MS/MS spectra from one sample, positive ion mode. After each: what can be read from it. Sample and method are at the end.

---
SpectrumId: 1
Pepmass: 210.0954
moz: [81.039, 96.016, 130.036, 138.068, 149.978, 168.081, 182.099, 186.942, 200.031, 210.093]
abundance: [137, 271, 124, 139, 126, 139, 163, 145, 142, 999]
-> Neutral losses: CO to 182.099. Retention time: 1.1 min.

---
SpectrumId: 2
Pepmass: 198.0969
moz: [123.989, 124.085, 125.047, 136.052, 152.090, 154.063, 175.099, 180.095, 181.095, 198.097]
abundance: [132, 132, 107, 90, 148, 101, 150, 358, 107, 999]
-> Neutral losses: CH2O2 to 152.090. Retention time: 1.2 min.

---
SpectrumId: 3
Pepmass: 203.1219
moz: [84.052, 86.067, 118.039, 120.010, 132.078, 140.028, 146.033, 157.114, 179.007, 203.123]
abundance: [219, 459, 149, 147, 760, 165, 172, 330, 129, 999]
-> Neutral losses: CH2O2 to 157.114. Retention time: 1.2 min.

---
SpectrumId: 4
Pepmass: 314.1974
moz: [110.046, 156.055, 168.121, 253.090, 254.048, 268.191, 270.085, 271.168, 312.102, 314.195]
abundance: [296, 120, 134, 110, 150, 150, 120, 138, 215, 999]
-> Neutral losses: CH2O2 to 268.191. Small ions: 156.055 C9H6N3+. Retention time: 1.2 min.

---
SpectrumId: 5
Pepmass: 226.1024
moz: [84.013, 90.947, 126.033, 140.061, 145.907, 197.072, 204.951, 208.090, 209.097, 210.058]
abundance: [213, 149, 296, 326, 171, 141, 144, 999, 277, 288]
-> Neutral losses: H2O to 208.090. Retention time: 1.2 min.

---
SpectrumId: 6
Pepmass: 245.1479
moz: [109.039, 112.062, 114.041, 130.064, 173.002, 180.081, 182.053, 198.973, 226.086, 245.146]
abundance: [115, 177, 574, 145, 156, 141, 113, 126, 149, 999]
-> Unknown. Retention time: 1.2 min.

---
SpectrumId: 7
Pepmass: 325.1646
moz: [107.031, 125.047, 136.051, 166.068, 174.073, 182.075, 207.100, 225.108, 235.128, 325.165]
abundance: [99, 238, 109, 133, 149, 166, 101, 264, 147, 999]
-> Ion formula probably C17H25O6+. This spectrum alone may not be enough to confirm it. Retention time: 1.3 min.

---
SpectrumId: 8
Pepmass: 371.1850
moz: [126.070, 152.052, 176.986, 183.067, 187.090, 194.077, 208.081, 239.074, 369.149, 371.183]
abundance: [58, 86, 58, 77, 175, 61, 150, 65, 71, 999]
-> Ion formula probably C22H27O5+. This scan alone may not settle the call. Retention time: 1.4 min.

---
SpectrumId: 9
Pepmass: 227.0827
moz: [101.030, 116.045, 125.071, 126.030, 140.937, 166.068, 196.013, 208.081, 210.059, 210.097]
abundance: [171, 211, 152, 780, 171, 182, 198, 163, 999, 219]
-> Unknown. Retention time: 1.4 min.

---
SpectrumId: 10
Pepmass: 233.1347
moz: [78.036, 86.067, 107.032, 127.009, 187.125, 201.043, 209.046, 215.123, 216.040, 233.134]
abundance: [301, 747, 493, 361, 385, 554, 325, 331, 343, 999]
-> Neutral losses: H2O to 215.123. Retention time: 1.5 min.

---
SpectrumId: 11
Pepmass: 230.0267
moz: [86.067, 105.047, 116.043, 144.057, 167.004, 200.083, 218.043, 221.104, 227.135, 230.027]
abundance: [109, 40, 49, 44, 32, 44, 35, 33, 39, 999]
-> Not annotated. Retention time: 1.5 min.

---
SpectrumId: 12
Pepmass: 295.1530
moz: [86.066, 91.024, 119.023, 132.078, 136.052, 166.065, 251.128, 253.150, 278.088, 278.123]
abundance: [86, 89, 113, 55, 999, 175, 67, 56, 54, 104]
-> Not annotated. Retention time: 1.5 min.

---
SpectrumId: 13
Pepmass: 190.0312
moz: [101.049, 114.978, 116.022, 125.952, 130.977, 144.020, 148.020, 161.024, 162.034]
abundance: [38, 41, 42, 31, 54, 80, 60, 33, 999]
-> Candidate ion formulas, none certain: C10H5FNO2+ (34% of fragment height). Neutral losses: CO to 162.034. Retention time: 1.6 min.

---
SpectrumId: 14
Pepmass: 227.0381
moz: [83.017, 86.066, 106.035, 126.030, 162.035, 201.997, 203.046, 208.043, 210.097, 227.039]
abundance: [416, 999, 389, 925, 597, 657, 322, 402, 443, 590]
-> Unassigned. Retention time: 1.7 min.

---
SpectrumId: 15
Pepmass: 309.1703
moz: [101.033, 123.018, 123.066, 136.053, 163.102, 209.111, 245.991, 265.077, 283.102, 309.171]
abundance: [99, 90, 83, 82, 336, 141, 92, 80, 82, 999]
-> Not annotated. Retention time: 1.7 min.

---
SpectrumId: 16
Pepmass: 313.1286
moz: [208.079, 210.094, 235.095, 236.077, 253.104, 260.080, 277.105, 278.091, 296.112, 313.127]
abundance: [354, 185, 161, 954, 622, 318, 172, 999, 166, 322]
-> Neutral losses: H2O + NH3 to 278.091, 2 H2O to 277.105. Retention time: 1.7 min.

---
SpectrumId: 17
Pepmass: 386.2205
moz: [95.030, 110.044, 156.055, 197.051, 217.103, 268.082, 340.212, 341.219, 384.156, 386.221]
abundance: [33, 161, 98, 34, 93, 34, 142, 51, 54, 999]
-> Neutral losses: CH2O2 to 340.212. Small ions: 156.055 C9H6N3+. Retention time: 1.8 min.

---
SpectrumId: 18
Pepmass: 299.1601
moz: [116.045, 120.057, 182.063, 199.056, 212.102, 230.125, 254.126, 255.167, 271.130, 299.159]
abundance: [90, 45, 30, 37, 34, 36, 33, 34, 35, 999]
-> No confident match or formula. Retention time: 1.9 min.

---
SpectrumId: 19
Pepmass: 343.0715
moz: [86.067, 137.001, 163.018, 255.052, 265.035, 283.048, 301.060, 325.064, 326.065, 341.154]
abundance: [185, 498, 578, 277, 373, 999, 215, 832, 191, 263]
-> Neutral losses: C2H2O to 301.060, C2H4O2 to 283.048. Retention time: 2.0 min.

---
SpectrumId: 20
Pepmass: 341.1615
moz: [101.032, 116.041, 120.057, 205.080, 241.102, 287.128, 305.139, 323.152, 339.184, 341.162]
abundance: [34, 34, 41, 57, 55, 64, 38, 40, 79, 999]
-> Neutral losses: 2 H2O to 305.139, 3 H2O to 287.128. Retention time: 2.1 min.

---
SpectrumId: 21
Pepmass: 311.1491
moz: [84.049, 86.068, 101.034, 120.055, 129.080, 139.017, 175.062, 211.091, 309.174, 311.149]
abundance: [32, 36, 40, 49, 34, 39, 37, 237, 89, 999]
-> Small ions: 120.055 C6H6N3+, 101.034 C3H5N2O2+. Retention time: 2.1 min.

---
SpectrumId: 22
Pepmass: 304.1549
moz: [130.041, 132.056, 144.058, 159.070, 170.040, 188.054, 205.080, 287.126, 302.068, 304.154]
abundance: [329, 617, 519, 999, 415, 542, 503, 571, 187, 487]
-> Neutral losses: NH3 to 287.126. Small ions: 132.056 C7H6N3+. Retention time: 2.2 min.

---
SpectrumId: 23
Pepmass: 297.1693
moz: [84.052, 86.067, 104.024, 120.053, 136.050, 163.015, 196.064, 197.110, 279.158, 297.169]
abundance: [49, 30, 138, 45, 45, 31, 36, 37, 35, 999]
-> Neutral losses: H2O to 279.158. Retention time: 2.3 min.

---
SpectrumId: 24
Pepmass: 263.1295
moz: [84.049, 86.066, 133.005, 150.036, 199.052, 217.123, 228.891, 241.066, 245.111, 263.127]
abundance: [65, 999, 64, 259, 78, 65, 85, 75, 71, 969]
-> Ion formula probably C15H19O4+. Retention time: 2.3 min.

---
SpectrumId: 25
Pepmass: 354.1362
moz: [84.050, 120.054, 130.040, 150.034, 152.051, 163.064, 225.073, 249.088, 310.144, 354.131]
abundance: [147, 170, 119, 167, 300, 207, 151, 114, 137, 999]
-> Neutral losses: CO2 to 310.144. Small ions: 130.040 C7H4N3+. Retention time: 2.4 min.

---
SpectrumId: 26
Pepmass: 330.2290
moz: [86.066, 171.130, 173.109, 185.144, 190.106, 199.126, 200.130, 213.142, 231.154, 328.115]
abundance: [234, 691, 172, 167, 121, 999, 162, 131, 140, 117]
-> Ion formula probably C17H32NO5+. Some main peaks are unassigned, so the spectrum may be mixed. Retention time: 2.4 min.

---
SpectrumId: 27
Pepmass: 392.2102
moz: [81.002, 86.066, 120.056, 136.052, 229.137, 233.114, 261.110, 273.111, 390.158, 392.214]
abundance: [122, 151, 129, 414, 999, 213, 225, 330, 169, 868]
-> Unassigned. Retention time: 2.4 min.

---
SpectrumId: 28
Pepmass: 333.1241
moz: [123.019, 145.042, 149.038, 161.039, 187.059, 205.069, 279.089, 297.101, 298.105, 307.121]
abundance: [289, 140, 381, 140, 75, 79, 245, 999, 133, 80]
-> Candidate ion formulas, none certain: C12H21N4O5S+ (67% of fragment height). Neutral losses: 2 H2O to 297.101. Small ions: 123.019 C5H3N2O2+. Retention time: 2.4 min.

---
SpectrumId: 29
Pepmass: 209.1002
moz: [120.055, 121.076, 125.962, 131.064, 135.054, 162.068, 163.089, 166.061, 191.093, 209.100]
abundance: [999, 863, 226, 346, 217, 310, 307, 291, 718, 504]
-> No confident match or formula. Retention time: 2.5 min.

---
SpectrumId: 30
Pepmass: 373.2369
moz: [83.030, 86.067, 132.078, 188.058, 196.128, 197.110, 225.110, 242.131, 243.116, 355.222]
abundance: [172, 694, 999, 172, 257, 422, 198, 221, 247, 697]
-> Not annotated. Retention time: 2.5 min.

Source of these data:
Source: Homo sapiens
Instrument: maXis
Study design: Evaluation of a fecal sampling kit by LC-MS, comparing swab storage solutions of 95% versus 100% ethanol. Kit components (swabs, solutions) and solvents were run as blanks alongside human fecal swab samples.
Material: feces on swab
Treatment: storage in 95% ethanol
Data set: 20200205 FecalKit LCMS Evaluation
Tags: fecal, swabs
MassIVE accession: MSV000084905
